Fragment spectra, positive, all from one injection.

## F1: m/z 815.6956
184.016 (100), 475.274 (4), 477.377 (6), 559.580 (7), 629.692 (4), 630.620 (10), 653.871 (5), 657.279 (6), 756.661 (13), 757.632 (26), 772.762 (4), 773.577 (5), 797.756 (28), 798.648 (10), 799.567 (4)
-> A weak lead: SM 42:1;O2, C47H95N2O6P, [M+H]+. Retention 83.2 min.
Peaks: m/z 184.016 C7H7NO3P+; m/z 559.580 C39H75O+; m/z 629.692 C45H89+; m/z 756.661 C45H91NO5P+ (C2H5NO lost)

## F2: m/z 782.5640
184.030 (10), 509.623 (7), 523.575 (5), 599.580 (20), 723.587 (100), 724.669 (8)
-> Composition C42H82NNaO8P+; not identified further. This scan alone may not settle the call. Some main peaks are unassigned, so the spectrum may be mixed. Retention 83.4 min.

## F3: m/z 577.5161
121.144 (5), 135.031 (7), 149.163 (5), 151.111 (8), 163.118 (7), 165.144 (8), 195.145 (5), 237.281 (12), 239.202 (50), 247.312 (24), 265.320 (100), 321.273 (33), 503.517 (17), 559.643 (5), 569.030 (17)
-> Composition C37H69O4+; not identified further. This scan alone may not settle the call. Retention 83.5 min.

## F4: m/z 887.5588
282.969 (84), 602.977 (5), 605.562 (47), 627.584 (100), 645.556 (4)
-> A weak lead: PI 38:4, C47H83O13P, [M+H]+. This scan alone may not settle the call. Retention 83.6 min.
Peaks: m/z 282.969 C3H8O13P+; m/z 627.584 C46H75+

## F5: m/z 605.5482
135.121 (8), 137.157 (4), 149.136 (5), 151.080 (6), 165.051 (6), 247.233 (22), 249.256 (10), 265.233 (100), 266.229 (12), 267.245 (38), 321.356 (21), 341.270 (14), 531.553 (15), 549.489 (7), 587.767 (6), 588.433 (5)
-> Tentative composition C39H73O4+. Some main peaks are unassigned, so the spectrum may be mixed. Retention 83.7 min.

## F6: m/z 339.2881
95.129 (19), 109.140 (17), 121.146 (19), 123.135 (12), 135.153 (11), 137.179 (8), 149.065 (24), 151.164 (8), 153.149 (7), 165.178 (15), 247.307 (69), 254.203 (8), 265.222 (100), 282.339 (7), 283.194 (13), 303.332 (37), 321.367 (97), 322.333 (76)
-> Tentative composition C21H39O3+. This scan alone may not settle the call. Some main peaks are unassigned, so the spectrum may be mixed. Retention 83.8 min.

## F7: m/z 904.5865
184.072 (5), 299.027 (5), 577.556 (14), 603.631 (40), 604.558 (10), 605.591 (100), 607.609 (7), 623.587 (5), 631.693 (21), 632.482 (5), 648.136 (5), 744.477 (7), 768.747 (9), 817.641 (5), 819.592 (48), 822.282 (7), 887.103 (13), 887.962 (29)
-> Tentative composition C47H87NO13P+. This scan alone may not settle the call. Retention 83.8 min.

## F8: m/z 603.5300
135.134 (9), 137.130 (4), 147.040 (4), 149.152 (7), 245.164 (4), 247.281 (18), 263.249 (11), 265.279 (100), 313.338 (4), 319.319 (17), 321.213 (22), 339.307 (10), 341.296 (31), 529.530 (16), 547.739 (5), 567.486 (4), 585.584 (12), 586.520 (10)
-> Composition C39H71O4+; not identified further. This scan alone may not settle the call. Some main peaks are unassigned, so the spectrum may be mixed. Retention 83.9 min.

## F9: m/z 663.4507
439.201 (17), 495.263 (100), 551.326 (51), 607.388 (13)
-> Likely Tris(2,4-di-tert-butylphenyl)phosphate, CC(C)(C)c1ccc(OP(=O)(Oc2ccc(C(C)(C)C)cc2C(C)(C)C)Oc2ccc(C(C)(C)C)cc2C(C)(C)C)c(C(C)(C)C)c1 or a close isomer (C42H63O4P, [M+H]+). Class: Organic phosphoric acids and derivatives. Retention 84.0 min.
Peaks: m/z 439.201 C26H32O4P+; m/z 495.263 C30H40O4P+; m/z 551.326 C34H48O4P+; m/z 607.388 C38H56O4P+ (C4H8 lost)
Chance of each structure for C42H63O4P [M+H]+: Tris(2,4-di-tert-butylphenyl)phosphate, CC(C)(C)c1ccc(OP(=O)(Oc2ccc(C(C)(C)C)cc2C(C)(C)C)Oc2ccc(C(C)(C)C)cc2C(C)(C)C)c(C(C)(C)C)c1 43%; tris(3,5-ditert-butylphenyl) phosphate, CC(C)(C)c1cc(OP(=O)(Oc2cc(C(C)(C)C)cc(C(C)(C)C)c2)Oc2cc(C(C)(C)C)cc(C(C)(C)C)c2)cc(C(C)(C)C)c1 4%; something else 53%

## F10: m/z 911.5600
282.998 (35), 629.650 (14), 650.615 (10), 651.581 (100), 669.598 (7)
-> A weak lead: PI 38:3, C47H85O13P, [M+Na]+. This scan alone may not settle the call. Retention 84.1 min.
Peaks: m/z 282.998 C9H9NaO7P+; m/z 669.598 C41H81O6+

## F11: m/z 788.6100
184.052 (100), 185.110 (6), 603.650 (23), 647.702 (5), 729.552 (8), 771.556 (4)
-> C44H87NO8P+; most likely C44H86NO8P as [M+H]+. No structure assigned. This scan alone may not settle the call. Retention 84.4 min.

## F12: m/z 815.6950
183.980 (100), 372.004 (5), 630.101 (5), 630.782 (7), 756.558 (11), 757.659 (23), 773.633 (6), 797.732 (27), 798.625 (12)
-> Tentative composition C47H96N2O6P+. Retention 84.5 min.

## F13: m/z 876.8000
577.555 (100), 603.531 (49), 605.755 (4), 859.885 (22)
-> Tentative composition C55H106NO6+. Retention 84.5 min.
Peaks: m/z 577.555 C38H73O3+; m/z 603.531 C39H71O4+

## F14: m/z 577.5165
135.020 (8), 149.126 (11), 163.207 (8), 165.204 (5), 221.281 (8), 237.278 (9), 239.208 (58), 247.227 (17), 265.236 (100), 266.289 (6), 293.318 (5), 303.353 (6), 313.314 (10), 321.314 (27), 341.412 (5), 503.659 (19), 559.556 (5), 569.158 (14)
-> Tentative composition C37H69O4+. Retention 84.6 min.

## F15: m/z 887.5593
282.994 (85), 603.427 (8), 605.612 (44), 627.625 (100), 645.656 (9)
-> Tentative composition C47H84O13P+. This scan alone may not settle the call. Retention 84.7 min.

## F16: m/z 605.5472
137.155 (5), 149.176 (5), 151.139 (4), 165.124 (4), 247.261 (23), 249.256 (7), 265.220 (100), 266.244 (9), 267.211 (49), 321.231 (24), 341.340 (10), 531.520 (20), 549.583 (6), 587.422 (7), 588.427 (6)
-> Tentative composition C39H73O4+. Retention 84.8 min.

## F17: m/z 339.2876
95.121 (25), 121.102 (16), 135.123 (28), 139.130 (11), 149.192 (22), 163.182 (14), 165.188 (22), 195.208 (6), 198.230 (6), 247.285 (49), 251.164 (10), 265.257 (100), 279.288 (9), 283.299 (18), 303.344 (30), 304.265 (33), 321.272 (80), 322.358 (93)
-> Composition C21H39O3+; not identified further. This scan alone may not settle the call. Some main peaks are unassigned, so the spectrum may be mixed. Retention 84.9 min.

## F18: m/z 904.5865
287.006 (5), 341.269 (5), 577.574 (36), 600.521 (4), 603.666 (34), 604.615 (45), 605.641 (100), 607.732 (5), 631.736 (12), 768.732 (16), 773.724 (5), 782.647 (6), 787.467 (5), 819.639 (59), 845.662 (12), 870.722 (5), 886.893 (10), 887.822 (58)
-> Tentative composition C47H87NO13P+. Retention 84.9 min.

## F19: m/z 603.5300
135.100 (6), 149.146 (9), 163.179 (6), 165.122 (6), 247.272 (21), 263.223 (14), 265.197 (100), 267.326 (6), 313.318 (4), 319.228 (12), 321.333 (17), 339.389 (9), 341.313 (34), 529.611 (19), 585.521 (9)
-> Composition C39H71O4+; not identified further. This scan alone may not settle the call. Retention 84.9 min.

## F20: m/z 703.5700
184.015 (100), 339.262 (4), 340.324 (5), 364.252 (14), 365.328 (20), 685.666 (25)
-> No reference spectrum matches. Tentative formulas, best first: C39H80N2O6P+, score 0.23. Retention 85.0 min.

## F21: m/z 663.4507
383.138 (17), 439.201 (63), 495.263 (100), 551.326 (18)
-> Likely Tris(2,4-di-tert-butylphenyl)phosphate, CC(C)(C)c1ccc(OP(=O)(Oc2ccc(C(C)(C)C)cc2C(C)(C)C)Oc2ccc(C(C)(C)C)cc2C(C)(C)C)c(C(C)(C)C)c1 or a close isomer (C42H63O4P, [M+H]+). Retention 85.1 min.
Peaks: m/z 383.138 C22H24O4P+; m/z 439.201 C26H32O4P+; m/z 495.263 C30H40O4P+; m/z 551.326 C34H48O4P+
Chance of each structure for C42H63O4P [M+H]+: Tris(2,4-di-tert-butylphenyl)phosphate, CC(C)(C)c1ccc(OP(=O)(Oc2ccc(C(C)(C)C)cc2C(C)(C)C)Oc2ccc(C(C)(C)C)cc2C(C)(C)C)c(C(C)(C)C)c1 43%; tris(3,5-ditert-butylphenyl) phosphate, CC(C)(C)c1cc(OP(=O)(Oc2cc(C(C)(C)C)cc(C(C)(C)C)c2)Oc2cc(C(C)(C)C)cc(C(C)(C)C)c2)cc(C(C)(C)C)c1 3%; something else 54%

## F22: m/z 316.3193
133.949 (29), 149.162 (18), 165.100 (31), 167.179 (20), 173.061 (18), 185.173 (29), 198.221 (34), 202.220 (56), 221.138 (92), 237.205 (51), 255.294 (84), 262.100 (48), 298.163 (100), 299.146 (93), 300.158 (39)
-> Tentative composition C19H42NO2+. Some main peaks are unassigned, so the spectrum may be mixed. Retention 85.4 min.

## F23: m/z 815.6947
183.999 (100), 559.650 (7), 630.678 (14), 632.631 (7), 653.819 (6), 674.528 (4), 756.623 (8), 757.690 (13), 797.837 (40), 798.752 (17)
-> Tentative composition C47H96N2O6P+. Retention 85.5 min.

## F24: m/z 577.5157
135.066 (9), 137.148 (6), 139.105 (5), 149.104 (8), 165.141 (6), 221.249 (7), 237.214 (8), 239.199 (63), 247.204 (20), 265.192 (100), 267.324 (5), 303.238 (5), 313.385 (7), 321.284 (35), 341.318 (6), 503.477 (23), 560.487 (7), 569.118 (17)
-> Composition C37H69O4+; not identified further. This scan alone may not settle the call. Retention 85.6 min.

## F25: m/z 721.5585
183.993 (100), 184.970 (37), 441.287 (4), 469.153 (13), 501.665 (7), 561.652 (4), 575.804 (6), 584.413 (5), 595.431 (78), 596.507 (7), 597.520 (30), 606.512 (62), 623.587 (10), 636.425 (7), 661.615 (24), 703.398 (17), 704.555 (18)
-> Tentative composition C42H78N2O5P+. This scan alone may not settle the call. Retention 85.7 min.

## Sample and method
Source: Homo sapiens
Instrument: LTQ Orbitrap Velos
Preparation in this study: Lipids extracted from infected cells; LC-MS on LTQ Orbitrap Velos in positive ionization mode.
Run details: treatment: icSARS-CoV infection; dose: MOI 5; material: cells; time: 72 h post-infection; method: lipidomics, positive ionization, LTQ Orbitrap Velos; strain: 2B4
Title: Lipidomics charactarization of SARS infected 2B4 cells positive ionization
Tags: proteomics
